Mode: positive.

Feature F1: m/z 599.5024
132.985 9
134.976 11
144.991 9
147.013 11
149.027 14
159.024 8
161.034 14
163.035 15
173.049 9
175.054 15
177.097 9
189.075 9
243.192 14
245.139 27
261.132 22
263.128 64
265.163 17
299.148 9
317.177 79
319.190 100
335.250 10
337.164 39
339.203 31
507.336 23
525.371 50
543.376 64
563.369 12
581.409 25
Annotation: Ion formula probably C39H67O4+. Some main peaks are unassigned, so the spectrum may be mixed. Retention 27.2 min.

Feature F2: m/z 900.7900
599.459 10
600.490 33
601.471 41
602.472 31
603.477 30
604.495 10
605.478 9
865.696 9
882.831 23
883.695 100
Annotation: Ion formula probably C57H104NO6+. The selected precursor is its M+2 isotope peak. Retention 27.2 min.

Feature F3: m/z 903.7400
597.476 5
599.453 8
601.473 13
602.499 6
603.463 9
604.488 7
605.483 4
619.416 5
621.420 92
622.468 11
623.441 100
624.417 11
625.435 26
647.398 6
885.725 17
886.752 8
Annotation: The ion is C57H100NaO6+. A better scan would help confirm this. Some main peaks are unassigned, so the spectrum may be mixed. Retention 27.2 min.

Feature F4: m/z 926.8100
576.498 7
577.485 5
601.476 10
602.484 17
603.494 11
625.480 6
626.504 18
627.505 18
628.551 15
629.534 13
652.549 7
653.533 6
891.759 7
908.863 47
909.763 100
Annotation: Ion formula probably C59H106NO6+. The selected precursor is its M+2 isotope peak. Retention 27.3 min.

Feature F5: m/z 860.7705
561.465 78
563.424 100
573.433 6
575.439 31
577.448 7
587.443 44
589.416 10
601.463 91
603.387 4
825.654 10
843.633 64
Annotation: The ion is C54H102NO6+. A better scan would help confirm this. Some main peaks are unassigned, so the spectrum may be mixed. Retention 27.3 min.

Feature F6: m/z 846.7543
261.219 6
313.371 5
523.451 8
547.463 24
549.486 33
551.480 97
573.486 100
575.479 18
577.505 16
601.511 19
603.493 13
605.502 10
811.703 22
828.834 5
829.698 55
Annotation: Ion C53H100NO6+, likely [M+NH4]+ of C53H96O6; structure open. Retention 27.3 min.

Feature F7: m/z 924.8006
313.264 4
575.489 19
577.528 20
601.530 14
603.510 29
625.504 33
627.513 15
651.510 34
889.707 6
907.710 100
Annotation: Ion formula probably C59H106NO6+. A better scan would help confirm this. Some main peaks are unassigned, so the spectrum may be mixed. Retention 27.3 min.

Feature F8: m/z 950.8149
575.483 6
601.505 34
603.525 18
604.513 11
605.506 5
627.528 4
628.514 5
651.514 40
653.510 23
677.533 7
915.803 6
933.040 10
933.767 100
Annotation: Ion formula probably C61H108NO6+. Some main peaks are unassigned, so the spectrum may be mixed. Retention 27.3 min.

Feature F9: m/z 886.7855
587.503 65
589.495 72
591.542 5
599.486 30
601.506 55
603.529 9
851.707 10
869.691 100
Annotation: Ion formula probably C56H104NO6+. Some main peaks are unassigned, so the spectrum may be mixed. Retention 27.3 min.

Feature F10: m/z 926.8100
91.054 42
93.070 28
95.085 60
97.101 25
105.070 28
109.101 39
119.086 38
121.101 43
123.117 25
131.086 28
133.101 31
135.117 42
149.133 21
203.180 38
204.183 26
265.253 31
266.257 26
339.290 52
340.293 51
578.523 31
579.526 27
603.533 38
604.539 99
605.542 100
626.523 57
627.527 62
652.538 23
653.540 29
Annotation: Ion formula probably C59H106NO6+. Likely class: Glycerolipids. The selected precursor is its M+2 isotope peak. (p = 0.89). Retention 27.4 min.

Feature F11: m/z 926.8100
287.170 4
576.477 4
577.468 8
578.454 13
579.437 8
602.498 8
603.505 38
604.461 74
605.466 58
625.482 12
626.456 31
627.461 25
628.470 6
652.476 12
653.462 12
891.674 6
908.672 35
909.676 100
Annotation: Ion formula probably C59H106NO6+. The selected precursor is its M+2 isotope peak. Retention 27.4 min.

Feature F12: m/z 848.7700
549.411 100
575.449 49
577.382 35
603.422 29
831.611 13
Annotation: The ion is C53H102NO6+. A better scan would help confirm this. Some main peaks are unassigned, so the spectrum may be mixed. Retention 27.4 min.

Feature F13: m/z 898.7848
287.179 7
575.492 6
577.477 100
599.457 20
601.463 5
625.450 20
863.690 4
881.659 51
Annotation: Ion formula probably C57H104NO6+. Retention 27.4 min.

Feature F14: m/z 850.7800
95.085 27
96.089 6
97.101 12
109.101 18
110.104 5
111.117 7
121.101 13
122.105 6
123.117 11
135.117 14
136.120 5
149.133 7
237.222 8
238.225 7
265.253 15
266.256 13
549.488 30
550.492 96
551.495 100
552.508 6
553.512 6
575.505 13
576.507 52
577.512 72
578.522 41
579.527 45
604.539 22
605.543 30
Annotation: Ion formula probably C53H102NO6+. The selected precursor is its M+2 isotope peak. Retention 27.5 min.

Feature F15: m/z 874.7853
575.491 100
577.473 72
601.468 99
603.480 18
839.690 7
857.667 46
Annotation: The ion is C55H104NO6+. A better scan would help confirm this. Retention 27.5 min.

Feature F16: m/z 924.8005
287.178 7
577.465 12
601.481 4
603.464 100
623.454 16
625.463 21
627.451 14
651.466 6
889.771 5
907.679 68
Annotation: Ion formula probably C59H106NO6+. Retention 27.5 min.

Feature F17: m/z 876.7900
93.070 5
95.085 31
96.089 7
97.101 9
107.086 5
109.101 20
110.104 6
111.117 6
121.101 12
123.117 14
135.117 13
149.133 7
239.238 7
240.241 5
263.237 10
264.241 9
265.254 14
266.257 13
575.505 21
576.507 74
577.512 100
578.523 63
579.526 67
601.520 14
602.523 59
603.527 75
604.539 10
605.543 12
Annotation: Ion formula probably C55H104NO6+. The selected precursor is its M+2 isotope peak. Retention 27.5 min.

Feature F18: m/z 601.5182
91.054 6 C7H7+
93.070 19 C7H9+
95.085 72 C7H11+
97.101 24 C7H13+
107.086 18 C8H11+
109.101 50 C8H13+
111.117 12 C8H15+
119.086 7 C9H11+
121.101 41 C9H13+
123.117 29 C9H15+
133.101 11 C10H13+
135.117 39 C10H15+
137.133 15 C10H17+
147.117 10 C11H15+
149.133 22 C11H17+
151.148 9 C11H19+
153.128 6 C10H17O+
161.133 10 C12H17+
163.148 13 C12H19+
165.164 6 C12H21+
175.149 9 C13H19+
245.227 9 C18H29+
247.242 12 C18H31+
263.237 28 C18H31O+
265.253 20 C18H33O+
527.484 5 C36H63O2+
545.494 9 C36H65O3+
601.520 100 C39H69O4+ (precursor)
Annotation: Ion formula probably C39H69O4+. (p = 0.85). Retention 27.5 min.

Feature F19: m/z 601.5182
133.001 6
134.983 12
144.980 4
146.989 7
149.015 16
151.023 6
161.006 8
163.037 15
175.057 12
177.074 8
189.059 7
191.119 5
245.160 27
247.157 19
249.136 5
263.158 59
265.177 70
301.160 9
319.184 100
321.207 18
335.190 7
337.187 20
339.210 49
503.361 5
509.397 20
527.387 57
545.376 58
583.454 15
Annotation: Ion formula probably C39H69O4+. A better scan would help confirm this. Some main peaks are unassigned, so the spectrum may be mixed. Retention 27.5 min.

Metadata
Species: Homo sapiens
Instrument: LTQ Velos ETD
Sample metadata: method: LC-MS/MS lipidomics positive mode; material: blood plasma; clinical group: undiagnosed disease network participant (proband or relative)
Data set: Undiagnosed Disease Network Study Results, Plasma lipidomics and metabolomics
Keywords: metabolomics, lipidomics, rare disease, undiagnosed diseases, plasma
